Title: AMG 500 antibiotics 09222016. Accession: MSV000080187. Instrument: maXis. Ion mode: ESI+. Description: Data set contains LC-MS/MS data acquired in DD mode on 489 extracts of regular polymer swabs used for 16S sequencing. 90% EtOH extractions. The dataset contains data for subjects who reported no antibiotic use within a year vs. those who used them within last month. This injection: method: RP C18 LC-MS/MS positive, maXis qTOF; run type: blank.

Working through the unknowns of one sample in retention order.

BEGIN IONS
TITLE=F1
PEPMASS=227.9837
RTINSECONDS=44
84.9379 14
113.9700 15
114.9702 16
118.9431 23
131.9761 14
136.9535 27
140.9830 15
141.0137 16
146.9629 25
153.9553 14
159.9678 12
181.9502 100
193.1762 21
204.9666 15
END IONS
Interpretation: Likely inorganic or metal-containing ion. This scan alone may not settle the call. Estimated probability 0.71.

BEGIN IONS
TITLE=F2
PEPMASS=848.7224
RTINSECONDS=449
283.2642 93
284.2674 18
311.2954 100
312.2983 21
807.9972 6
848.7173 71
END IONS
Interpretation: Tentatively CCCCCCCCCCCCCCCCCC(=O)OCCOCCOCCOCCOCCOCCOCCOC(=O)CCCCCCCCCCCCCCC or a related isomer (C48H94O10, [M+NH4]+). Likely class: Glycerolipids. Estimated probability 0.53.
Possible structures for C48H94O10 [M+NH4]+ (probability): 46% CCCCCCCCCCCCCCCCCC(=O)OCCOCCOCCOCCOCCOCCOCCOC(=O)CCCCCCCCCCCCCCC; 54% other
Peaks: 283.2642 C18H35O2+; 311.2954 C20H39O2+; 848.7173 C48H98NO10+ precursor

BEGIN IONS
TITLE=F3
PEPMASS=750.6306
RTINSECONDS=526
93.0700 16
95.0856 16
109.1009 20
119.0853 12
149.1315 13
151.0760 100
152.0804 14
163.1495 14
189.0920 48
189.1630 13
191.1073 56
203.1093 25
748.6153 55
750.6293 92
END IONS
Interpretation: No confident match or formula.

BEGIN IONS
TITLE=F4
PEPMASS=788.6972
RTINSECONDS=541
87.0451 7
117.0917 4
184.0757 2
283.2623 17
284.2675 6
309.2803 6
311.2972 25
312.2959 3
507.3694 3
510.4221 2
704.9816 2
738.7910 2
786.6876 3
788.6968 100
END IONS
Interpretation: Not annotated.

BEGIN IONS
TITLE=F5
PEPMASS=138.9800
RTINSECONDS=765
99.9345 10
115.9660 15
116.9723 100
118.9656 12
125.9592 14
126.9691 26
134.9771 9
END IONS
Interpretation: Likely inorganic or metal-containing ion. Estimated probability 0.80.

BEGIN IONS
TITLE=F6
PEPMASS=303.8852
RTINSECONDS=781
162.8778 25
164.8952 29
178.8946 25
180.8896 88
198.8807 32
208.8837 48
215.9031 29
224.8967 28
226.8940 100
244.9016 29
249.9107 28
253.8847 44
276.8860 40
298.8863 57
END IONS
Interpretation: Likely inorganic or metal-containing ion. This scan alone may not settle the call. Estimated probability 0.67.
